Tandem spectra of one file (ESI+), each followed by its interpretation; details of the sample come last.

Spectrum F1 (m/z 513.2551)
143.071 (100%)(C7H11O3+) 135.081 (75%)(C9H11O+) 173.096 (36%)(C12H13O+) 144.072 (23%) 107.048 (22%)(C7H7O+) 174.099 (19%) 211.094 (17%)(C11H15O4+) 209.117 (16%)(C12H17O3+) 161.098 (14%) 293.146 (13%) 95.051 (13%)(C6H7O+) 233.127 (12%) 504.286 (12%) 167.951 (11%) 145.098 (11%) 149.056 (10%) 142.955 (10%) 264.117 (10%) 108.057 (10%) 131.047 (10%)(C9H7O+) 239.167 (9%) 135.991 (9%) 143.039 (9%) 162.102 (9%) 234.131 (9%) 78.899 (9%) 351.143 (9%)(C18H23O7+) 238.140 (9%)
Result: Tentative composition C29H37O8+. Another ion of the same compound would help confirm this. (p = 0.73). It comes off at 5.7 min.

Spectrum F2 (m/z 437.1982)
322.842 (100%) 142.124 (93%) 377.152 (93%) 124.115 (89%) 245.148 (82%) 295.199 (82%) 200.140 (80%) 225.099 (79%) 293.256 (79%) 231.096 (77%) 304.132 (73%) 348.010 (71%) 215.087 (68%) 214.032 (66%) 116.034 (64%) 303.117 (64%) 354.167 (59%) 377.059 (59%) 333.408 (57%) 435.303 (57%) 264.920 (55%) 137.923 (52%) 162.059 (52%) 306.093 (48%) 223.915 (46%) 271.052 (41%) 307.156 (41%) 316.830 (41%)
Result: Tentative composition C24H30NaO6+. Another ion of the same compound would help confirm this. Some main peaks are unassigned, so the spectrum may be mixed. It comes off at 5.2 min.

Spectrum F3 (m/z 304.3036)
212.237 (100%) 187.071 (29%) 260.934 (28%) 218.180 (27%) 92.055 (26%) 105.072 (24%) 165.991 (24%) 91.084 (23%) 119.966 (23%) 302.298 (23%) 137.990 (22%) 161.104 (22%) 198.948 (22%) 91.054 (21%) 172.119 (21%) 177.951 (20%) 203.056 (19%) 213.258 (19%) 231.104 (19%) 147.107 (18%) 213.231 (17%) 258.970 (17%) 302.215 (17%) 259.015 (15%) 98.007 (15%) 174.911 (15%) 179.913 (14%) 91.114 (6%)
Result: Composition C21H38N+; not identified further. A better scan would help confirm this. Some main peaks are unassigned, so the spectrum may be mixed. It comes off at 5.4 min.

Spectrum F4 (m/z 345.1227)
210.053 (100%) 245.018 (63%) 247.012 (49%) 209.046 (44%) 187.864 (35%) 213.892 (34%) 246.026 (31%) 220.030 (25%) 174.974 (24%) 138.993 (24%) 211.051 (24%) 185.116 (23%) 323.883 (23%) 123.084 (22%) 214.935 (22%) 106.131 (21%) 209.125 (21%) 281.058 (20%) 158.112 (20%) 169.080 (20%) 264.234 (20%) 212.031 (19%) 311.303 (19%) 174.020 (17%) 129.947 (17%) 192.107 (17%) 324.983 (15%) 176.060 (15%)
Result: Composition C19H22ClN2S+; not identified further. A better scan would help confirm this. Some main peaks are unassigned, so the spectrum may be mixed. It comes off at 4.4 min.

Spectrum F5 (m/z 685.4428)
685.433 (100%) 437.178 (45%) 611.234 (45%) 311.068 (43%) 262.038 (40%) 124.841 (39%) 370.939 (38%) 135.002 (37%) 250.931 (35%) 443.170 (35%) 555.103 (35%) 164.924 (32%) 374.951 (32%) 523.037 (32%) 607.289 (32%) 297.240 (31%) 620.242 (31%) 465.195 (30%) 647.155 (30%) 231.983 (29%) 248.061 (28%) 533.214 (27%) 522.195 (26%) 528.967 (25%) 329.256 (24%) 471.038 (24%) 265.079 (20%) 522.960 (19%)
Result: Composition C42H63NaO4P+; not identified further. Another ion of the same compound would help confirm this. Some main peaks are unassigned, so the spectrum may be mixed. It comes off at 5.6 min.

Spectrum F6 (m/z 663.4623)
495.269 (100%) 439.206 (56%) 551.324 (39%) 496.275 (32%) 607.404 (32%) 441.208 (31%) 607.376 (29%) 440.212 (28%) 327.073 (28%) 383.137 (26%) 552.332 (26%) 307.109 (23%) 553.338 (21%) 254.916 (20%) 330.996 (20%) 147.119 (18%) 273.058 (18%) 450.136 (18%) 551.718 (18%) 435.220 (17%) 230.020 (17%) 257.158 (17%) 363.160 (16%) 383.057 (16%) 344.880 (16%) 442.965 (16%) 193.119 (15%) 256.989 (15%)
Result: Tentative composition C42H64O4P+. A better scan would help confirm this. It comes off at 6.1 min.

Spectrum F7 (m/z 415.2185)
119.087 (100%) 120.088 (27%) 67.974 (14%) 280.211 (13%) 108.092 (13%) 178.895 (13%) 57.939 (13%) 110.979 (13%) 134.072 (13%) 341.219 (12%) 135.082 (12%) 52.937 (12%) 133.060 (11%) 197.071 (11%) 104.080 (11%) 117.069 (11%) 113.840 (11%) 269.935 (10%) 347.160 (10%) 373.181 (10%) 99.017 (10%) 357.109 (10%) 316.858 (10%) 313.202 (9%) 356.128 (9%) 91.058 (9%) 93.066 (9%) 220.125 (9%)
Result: Tentative composition C24H32ClN2O2+. A better scan would help confirm this. Some main peaks are unassigned, so the spectrum may be mixed. It comes off at 5.2 min.

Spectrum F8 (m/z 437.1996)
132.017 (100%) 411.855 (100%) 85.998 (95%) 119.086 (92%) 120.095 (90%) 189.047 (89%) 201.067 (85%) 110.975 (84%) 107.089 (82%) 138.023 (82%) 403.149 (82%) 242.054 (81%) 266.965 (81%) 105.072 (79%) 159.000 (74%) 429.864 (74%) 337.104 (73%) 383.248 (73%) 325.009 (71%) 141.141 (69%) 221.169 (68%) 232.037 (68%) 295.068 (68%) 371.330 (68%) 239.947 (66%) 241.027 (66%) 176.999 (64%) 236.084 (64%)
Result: Tentative composition C24H31ClN2NaO2+. Another ion of the same compound would help confirm this. It comes off at 5.2 min.

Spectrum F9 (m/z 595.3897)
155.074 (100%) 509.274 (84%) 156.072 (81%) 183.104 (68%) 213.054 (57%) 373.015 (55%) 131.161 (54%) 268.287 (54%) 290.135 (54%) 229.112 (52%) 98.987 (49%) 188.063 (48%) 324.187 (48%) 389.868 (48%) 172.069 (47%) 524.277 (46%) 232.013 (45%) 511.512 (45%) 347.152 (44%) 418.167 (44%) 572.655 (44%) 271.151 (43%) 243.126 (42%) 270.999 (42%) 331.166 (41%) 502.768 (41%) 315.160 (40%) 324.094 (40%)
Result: Tentative composition C33H55O9+. A better scan would help confirm this. It comes off at 6.2 min.

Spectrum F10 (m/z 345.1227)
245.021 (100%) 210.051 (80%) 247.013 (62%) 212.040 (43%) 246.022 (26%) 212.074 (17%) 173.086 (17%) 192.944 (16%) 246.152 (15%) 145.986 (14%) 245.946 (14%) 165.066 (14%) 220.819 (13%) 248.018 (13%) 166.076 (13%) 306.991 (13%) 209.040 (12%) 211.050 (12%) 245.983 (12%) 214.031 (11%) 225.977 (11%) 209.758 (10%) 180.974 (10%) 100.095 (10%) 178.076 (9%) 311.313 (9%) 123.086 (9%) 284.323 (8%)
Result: Tentative composition C19H22ClN2S+. A better scan would help confirm this. It comes off at 4.5 min.

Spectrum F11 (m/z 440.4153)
283.263 (100%)(C18H35O2+) 340.318 (48%)(C21H42NO2+) 284.270 (27%) 341.329 (20%) 102.097 (20%) 239.232 (15%) 197.074 (13%) 221.228 (13%)(C16H29+) 438.302 (13%) 101.021 (12%) 283.221 (12%) 295.051 (12%) 123.116 (12%)(C9H15+) 244.914 (12%) 306.915 (12%) 326.312 (12%) 353.179 (11%) 141.063 (11%) 95.090 (11%) 97.101 (11%)(C7H13+) 188.142 (11%)(C13H18N+) 246.749 (10%) 341.190 (10%) 113.961 (10%) 272.134 (10%) 111.082 (10%)(C7H11O+) 300.289 (10%)(C18H38NO2+) 301.306 (10%)(C19H41O2+)
Result: Ion C27H54NO3+, likely [M+H]+ of C27H53NO3; structure open. A better scan would help confirm this. (p = 0.89). It comes off at 6.0 min.
Ranked candidates for C27H53NO3 [M+H]+: CCCCCCCCCCCCCCCC(=O)OCCN1C(C)(C)CC(O)CC1(C)C (in silico) 19%; not listed 81%

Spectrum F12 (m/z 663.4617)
495.267 (100%)(C30H40O4P+) 439.205 (80%)(C26H32O4P+) 552.333 (54%) 496.269 (45%) 551.327 (42%)(C34H48O4P+) 383.139 (38%)(C22H24O4P+) 440.210 (32%) 327.077 (27%) 394.326 (27%) 531.492 (15%)(C39H63+) 438.973 (14%) 604.404 (14%) 326.136 (14%) 607.396 (14%)(C38H56O4P+) 339.226 (13%) 384.145 (13%) 395.473 (13%) 521.041 (13%) 375.098 (13%) 158.962 (12%) 245.092 (12%)(C11H18O4P+) 308.965 (12%) 307.118 (12%) 363.184 (12%) 364.181 (11%) 443.074 (11%) 365.128 (11%)(C22H22O3P+) 461.318 (11%)(C28H46O3P+)
Result: Likely Tris(2,4-di-tert-butylphenyl)phosphate, CC(C)(C)c1ccc(OP(=O)(Oc2ccc(C(C)(C)C)cc2C(C)(C)C)Oc2ccc(C(C)(C)C)cc2C(C)(C)C)c(C(C)(C)C)c1 (C42H63O4P, [M+H]+). A better scan would help confirm this. (p = 0.75). It comes off at 6.0 min.
Ranked candidates for C42H63O4P [M+H]+: Tris(2,4-di-tert-butylphenyl)phosphate, CC(C)(C)c1ccc(OP(=O)(Oc2ccc(C(C)(C)C)cc2C(C)(C)C)Oc2ccc(C(C)(C)C)cc2C(C)(C)C)c(C(C)(C)C)c1 75%; not listed 25%

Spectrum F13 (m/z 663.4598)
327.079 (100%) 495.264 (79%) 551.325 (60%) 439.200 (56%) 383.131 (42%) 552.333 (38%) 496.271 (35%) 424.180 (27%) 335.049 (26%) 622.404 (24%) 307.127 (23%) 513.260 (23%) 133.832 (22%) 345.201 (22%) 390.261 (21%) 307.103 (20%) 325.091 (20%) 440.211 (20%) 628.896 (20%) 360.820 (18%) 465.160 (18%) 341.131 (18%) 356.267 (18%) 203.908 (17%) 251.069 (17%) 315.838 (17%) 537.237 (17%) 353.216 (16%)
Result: Tentative composition C42H64O4P+. A better scan would help confirm this. It comes off at 5.7 min.

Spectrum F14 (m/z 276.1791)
215.087 (100%) 216.093 (48%) 191.086 (26%)(C15H11+) 217.099 (15%)(C17H13+) 203.083 (13%)(C16H11+) 205.101 (12%)(C16H13+) 231.115 (12%)(C18H15+) 204.091 (12%) 190.076 (12%) 165.071 (9%)(C13H9+) 202.079 (8%) 230.105 (7%) 111.071 (7%) 178.071 (7%) 206.098 (7%) 232.116 (7%) 192.092 (6%) 136.082 (6%) 215.162 (6%) 153.073 (5%) 116.053 (5%) 115.875 (5%) 229.101 (5%) 143.959 (5%) 146.107 (5%) 117.065 (5%) 189.918 (5%) 105.078 (4%)
Result: Tentative composition C20H22N+. (p = 0.80). It comes off at 4.2 min.

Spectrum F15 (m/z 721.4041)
361.199 (100%)(C21H29O5+) 163.111 (36%)(C11H15O+) 362.202 (31%) 265.162 (24%)(C12H25O6+) 301.180 (19%)(C19H25O3+) 283.167 (17%)(C19H23O2+) 164.109 (16%) 102.096 (15%) 207.118 (15%)(C16H15+) 159.080 (14%)(C11H11O+) 284.177 (14%) 465.173 (14%)(C23H29O10+) 269.200 (14%) 152.028 (14%) 285.201 (14%) 266.175 (13%) 145.012 (13%)(C5H5O5+) 229.114 (13%) 299.173 (13%) 361.100 (13%) 171.084 (13%) 314.182 (13%) 171.118 (12%)(C13H15+) 135.118 (12%)(C10H15+) 163.078 (12%) 183.109 (12%) 121.066 (11%)(C8H9O+) 224.881 (11%)
Result: Tentative composition C42H57O10+. Another ion of the same compound would help confirm this. (p = 0.50). It comes off at 4.0 min.

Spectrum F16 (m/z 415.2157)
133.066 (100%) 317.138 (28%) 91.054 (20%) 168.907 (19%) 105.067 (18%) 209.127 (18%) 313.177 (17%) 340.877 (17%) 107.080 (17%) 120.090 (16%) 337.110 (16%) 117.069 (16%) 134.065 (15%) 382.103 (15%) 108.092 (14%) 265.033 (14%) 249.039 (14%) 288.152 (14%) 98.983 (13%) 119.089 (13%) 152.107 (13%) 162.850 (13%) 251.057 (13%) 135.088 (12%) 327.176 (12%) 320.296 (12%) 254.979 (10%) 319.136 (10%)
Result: Tentative composition C24H31O6+. A better scan would help confirm this. Some main peaks are unassigned, so the spectrum may be mixed. It comes off at 5.5 min.

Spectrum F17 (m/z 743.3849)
383.180 (100%) 401.191 (35%) 384.181 (27%) 385.189 (12%) 579.256 (11%) 88.980 (10%) 190.082 (10%) 402.194 (10%) 399.150 (9%) 495.130 (9%) 569.768 (9%) 127.117 (9%) 380.708 (8%) 345.889 (8%) 581.260 (8%) 425.488 (8%) 369.150 (7%) 386.756 (7%) 483.219 (7%) 383.926 (7%) 420.123 (7%) 673.445 (7%) 421.189 (7%)(C22H29O8+) 223.147 (7%) 477.165 (7%) 301.216 (7%) 350.174 (7%) 361.217 (7%)
Result: Tentative composition C42H56NaO10+. A better scan would help confirm this. (p = 0.50). It comes off at 4.0 min.

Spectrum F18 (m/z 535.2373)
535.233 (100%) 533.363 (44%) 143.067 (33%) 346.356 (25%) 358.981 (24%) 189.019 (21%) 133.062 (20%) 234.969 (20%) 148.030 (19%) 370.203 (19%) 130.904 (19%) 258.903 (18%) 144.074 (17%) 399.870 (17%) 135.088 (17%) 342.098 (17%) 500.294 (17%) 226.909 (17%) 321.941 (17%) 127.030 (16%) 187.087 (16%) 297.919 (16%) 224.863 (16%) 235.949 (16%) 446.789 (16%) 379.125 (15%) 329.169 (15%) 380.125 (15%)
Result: Tentative composition C29H36NaO8+. Another ion of the same compound would help confirm this. Some main peaks are unassigned, so the spectrum may be mixed. It comes off at 5.7 min.

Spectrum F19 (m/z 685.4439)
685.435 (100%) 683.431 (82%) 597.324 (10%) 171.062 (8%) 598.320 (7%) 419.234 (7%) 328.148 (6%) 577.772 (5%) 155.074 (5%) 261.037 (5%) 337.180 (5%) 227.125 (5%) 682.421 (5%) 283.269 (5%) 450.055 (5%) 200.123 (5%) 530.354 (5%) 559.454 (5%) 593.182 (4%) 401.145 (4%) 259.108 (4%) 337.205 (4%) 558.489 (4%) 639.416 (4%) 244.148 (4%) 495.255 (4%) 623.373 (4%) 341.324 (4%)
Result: Tentative composition C42H63NaO4P+. Another ion of the same compound would help confirm this. It comes off at 6.1 min.

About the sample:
Acquired on: maXis
Preparation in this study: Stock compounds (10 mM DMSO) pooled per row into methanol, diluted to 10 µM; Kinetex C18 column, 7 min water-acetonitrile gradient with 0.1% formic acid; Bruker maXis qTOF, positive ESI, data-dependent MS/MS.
Sample: run type: standard; extract: methanol; dose: 10 µM
Title: NIH Pharmacologically Active Library
